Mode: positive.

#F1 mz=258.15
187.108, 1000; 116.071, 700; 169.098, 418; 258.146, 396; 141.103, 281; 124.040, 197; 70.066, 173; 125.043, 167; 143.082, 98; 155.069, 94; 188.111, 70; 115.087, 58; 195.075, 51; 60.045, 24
Fragments with one fitting formula: 124.040 C6H6NO2+, 70.066 C4H8N+. Commonly read as 70.066 (proline immonium), though other structures fit. No confident formula. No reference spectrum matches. Observed at 605 s.

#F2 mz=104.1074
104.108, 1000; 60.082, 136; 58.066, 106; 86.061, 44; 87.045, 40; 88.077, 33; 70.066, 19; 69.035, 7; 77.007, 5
Fragments with one fitting formula: 88.077 C4H10NO+. No confident formula. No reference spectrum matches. Observed at 608 s.

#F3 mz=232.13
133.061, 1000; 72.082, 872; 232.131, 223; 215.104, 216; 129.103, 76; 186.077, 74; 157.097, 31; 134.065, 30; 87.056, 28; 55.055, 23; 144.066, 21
Fragments with one fitting formula: 129.103 C6H13N2O+, 72.082 C4H10N+. No confident formula. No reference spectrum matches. Observed at 609 s.

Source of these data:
Species: Avena barbata
Instrument: Q Exactive
Preparation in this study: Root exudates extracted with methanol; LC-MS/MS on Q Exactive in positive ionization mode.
This injection: material: root exudate; extract: methanol; setting: hydroponic culture; method: positive mode, MS/MS, Q Exactive; time: 9 weeks
Dataset: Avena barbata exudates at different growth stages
Tags: Plant exudates, LCMS, Avena
MassIVE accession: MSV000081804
